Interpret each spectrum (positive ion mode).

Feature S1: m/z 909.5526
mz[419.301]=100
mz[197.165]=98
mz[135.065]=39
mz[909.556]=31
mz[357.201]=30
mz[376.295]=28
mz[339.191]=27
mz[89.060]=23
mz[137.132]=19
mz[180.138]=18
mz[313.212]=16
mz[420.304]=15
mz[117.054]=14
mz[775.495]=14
Low-mass fragments fit 137.132 C10H17+, 135.065 C5H11O4+, 117.054 C5H9O3+, 89.060 C4H9O2+. No formula scored well. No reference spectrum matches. Observed at 5.8 min.

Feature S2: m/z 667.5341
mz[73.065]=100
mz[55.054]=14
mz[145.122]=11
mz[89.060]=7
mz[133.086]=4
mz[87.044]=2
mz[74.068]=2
Candidate ion formulas, none certain: C36H75O10+, score 0.63. Top candidate: [M+H]+ of C36H74O10. If C36H75O10+: assigned ions: 145.122 C8H17O2+, 73.065 C4H9O+, 55.054 C4H7+. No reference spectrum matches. Observed at 6.4 min.

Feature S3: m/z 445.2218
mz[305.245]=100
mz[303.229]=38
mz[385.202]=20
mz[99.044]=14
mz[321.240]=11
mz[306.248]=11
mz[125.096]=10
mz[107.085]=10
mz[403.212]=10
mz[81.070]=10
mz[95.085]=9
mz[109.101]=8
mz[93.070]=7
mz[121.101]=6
Neutral losses: C2H4O2 to 385.202. Low-mass fragments fit 125.096 C8H13O+, 121.101 C9H13+, 109.101 C8H13+, 107.085 C8H11+, 99.044 C5H7O2+, 95.085 C7H11+, 93.070 C7H9+, 81.070 C6H9+. No formula scored well. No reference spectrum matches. Observed at 5.6 min.

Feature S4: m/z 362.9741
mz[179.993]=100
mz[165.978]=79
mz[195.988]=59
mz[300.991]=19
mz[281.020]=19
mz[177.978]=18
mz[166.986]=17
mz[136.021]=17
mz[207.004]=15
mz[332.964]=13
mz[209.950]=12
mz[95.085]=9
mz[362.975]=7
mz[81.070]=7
Neutral losses: CH2O to 332.964. Low-mass fragments fit 95.085 C7H11+, 81.070 C6H9+. No formula scored well. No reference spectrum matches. Observed at 5.8 min.

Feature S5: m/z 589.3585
mz[115.075]=100 [C6H11O2+]
mz[69.070]=16 [C5H9+]
mz[229.143]=13 [C12H21O4+]
mz[97.065]=9 [C6H9O+]
mz[227.127]=8 [C12H19O4+]
mz[125.096]=7 [C8H13O+]
mz[59.049]=5 [C3H7O+]
mz[189.112]=5 [C9H17O4+]
mz[89.060]=4 [C4H9O2+]
mz[97.101]=4
mz[247.154]=4
mz[83.085]=3
mz[109.101]=3
mz[133.086]=3
Tentative composition C30H53O11+. Another ion of the same compound would help confirm this. Observed at 6.1 min.

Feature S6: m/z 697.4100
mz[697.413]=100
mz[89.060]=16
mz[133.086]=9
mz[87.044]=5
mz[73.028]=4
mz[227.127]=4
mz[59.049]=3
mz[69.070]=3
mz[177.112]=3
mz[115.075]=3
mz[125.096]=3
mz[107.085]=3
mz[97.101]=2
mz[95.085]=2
Low-mass fragments fit 133.086 C6H13O3+, 125.096 C8H13O+, 115.075 C6H11O2+, 107.085 C8H11+, 97.101 C7H13+, 95.085 C7H11+, 89.060 C4H9O2+, 87.044 C4H7O2+, 73.028 C3H5O2+, 69.070 C5H9+, 59.049 C3H7O+. No formula scored well. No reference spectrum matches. Observed at 6.6 min.

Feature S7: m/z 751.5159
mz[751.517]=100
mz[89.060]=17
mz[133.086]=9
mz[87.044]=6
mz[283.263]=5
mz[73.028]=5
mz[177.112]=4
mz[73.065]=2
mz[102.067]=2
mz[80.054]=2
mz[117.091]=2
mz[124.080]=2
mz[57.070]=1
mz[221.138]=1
Low-mass fragments fit 133.086 C6H13O3+, 117.091 C6H13O2+, 89.060 C4H9O2+, 87.044 C4H7O2+, 73.065 C4H9O+, 73.028 C3H5O2+, 57.070 C4H9+. No formula scored well. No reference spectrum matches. Observed at 7.2 min.

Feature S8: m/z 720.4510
mz[115.075]=100 [C6H11O2+]
mz[89.060]=42 [C4H9O2+]
mz[133.086]=23 [C6H13O3+]
mz[229.143]=21 [C12H21O4+]
mz[69.070]=15 [C5H9+]
mz[73.028]=15 [C3H5O2+]
mz[87.044]=14 [C4H7O2+]
mz[177.112]=10 [C8H17O4+]
mz[97.065]=9 [C6H9O+]
mz[73.065]=8 [C4H9O+]
mz[343.212]=6 [C18H31O6+]
mz[102.068]=5
mz[80.054]=5
mz[124.080]=5
Tentative composition C36H66NO13+. Observed at 6.6 min.

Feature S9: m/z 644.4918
mz[89.060]=100 [C4H9O2+]
mz[145.122]=56 [C8H17O2+]
mz[203.164]=28 [C11H23O3+]
mz[59.049]=16 [C3H7O+]
mz[131.107]=15 [C7H15O2+]
mz[57.070]=13 [C4H9+]
mz[101.096]=10 [C6H13O+]
mz[87.044]=10 [C4H7O2+]
mz[133.086]=9 [C6H13O3+]
mz[105.070]=8 [C8H9+]
mz[117.091]=5 [C6H13O2+]
mz[73.028]=5 [C3H5O2+]
mz[73.065]=5 [C4H9O+]
mz[55.054]=5 [C4H7+]
C32H70NO11+; most likely C32H66O11 as [M+NH4]+. No structure assigned. Likely class: Organooxygen compounds. A better scan would help confirm this. Observed at 6.7 min.
Ranked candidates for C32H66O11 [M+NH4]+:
CCCCCCCCCCCCOCCOCCOCCOCCOCCOCCOCCOCCOCCOCCO (0.30)
CC(C)CC(C)CC(CC(C)C)OCCOCCOCCOCCOCCOCCOCCOCCOCCOCCO (0.05)
CCCCCCCCCCC(C)OCCOCCOCCOCCOCCOCCOCCOCCOCCOCCO (in silico) (0.03)
not listed (0.62)

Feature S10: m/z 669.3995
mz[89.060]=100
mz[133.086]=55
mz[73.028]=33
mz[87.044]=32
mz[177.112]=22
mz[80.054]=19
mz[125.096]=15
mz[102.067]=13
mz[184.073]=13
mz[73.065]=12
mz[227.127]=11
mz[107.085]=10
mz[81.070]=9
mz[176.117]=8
Candidate ion formulas, none certain: C39H57O9+, score 0.68. Top candidate: [M+H]+ of C39H56O9. If C39H57O9+: fragments: 227.127 C12H19O4+, 125.096 C8H13O+, 107.085 C8H11+, 87.044 C4H7O2+, 81.070 C6H9+, 73.065 C4H9O+, 73.028 C3H5O2+. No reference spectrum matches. Observed at 5.7 min.

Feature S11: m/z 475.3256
mz[475.324]=100 [C23H48NaO8+ precursor]
mz[163.075]=8 [C10H11O2+]
mz[89.060]=4 [C4H9O2+]
mz[107.085]=4 [C8H11+]
mz[125.096]=3 [C8H13O+]
mz[95.085]=3 [C7H11+]
mz[149.023]=3
mz[81.070]=3 [C6H9+]
mz[109.101]=3 [C8H13+]
mz[99.044]=2 [C5H7O2+]
mz[105.033]=2 [C7H5O+]
mz[119.085]=2 [C9H11+]
mz[93.070]=2 [C7H9+]
mz[109.065]=2 [C7H9O+]
C23H48NaO8+; most likely C23H48O8 as [M+Na]+. No structure assigned. Another ion of the same compound would help confirm this. Observed at 5.7 min.

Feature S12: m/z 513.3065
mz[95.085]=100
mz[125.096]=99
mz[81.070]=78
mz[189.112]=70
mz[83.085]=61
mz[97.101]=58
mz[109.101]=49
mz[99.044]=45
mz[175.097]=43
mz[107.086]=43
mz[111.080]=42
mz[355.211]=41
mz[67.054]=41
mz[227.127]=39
Low-mass fragments fit 125.096 C8H13O+, 111.080 C7H11O+, 109.101 C8H13+, 107.086 C8H11+, 99.044 C5H7O2+, 97.101 C7H13+, 95.085 C7H11+, 83.085 C6H11+, 81.070 C6H9+, 67.054 C5H7+. Candidate ion formulas, none certain: C27H45O9+, score 0.27. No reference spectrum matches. Observed at 5.6 min.

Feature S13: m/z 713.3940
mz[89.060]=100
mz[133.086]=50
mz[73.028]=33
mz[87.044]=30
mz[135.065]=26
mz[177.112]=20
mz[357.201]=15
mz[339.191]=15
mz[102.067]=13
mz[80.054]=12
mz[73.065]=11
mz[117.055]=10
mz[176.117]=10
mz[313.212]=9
Low-mass fragments fit 135.065 C5H11O4+, 133.086 C6H13O3+, 117.055 C5H9O3+, 89.060 C4H9O2+, 87.044 C4H7O2+, 73.065 C4H9O+, 73.028 C3H5O2+. No formula scored well. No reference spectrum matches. Observed at 5.5 min.

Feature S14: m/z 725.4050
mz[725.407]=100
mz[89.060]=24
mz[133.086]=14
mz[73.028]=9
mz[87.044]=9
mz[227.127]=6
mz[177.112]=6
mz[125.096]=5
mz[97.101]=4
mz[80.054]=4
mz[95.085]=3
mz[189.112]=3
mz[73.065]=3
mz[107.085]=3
Low-mass fragments fit 133.086 C6H13O3+, 125.096 C8H13O+, 107.085 C8H11+, 97.101 C7H13+, 95.085 C7H11+, 89.060 C4H9O2+, 87.044 C4H7O2+, 73.065 C4H9O+, 73.028 C3H5O2+. No formula scored well. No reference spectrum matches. Observed at 6.6 min.

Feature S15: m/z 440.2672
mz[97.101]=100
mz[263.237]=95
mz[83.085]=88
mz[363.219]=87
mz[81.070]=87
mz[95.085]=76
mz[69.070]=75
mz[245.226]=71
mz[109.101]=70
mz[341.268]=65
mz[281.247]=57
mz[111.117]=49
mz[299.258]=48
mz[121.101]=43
Candidate ion formulas, none certain: C20H42NO7S+, score 0.84. If C20H42NO7S+: assigned ions: 363.219 C18H35O5S+, 341.268 C20H37O4+, 299.258 C18H35O3+, 281.247 C18H33O2+, 263.237 C18H31O+, 245.226 C18H29+, 121.101 C9H13+, 111.117 C8H15+, 109.101 C8H13+, 97.101 C7H13+, 95.085 C7H11+, 83.085 C6H11+, 81.070 C6H9+, 69.070 C5H9+. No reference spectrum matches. Observed at 5.6 min.

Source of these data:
Source given for the study: built environment
MS platform: Q Exactive
Material: wood surface swab
Extract: 50% ethanol
Method: C18 positive ESI Q Exactive Plus
Surface location: couch_Rarmrest
Setting: office building
Project: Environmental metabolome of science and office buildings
Tags: built environment
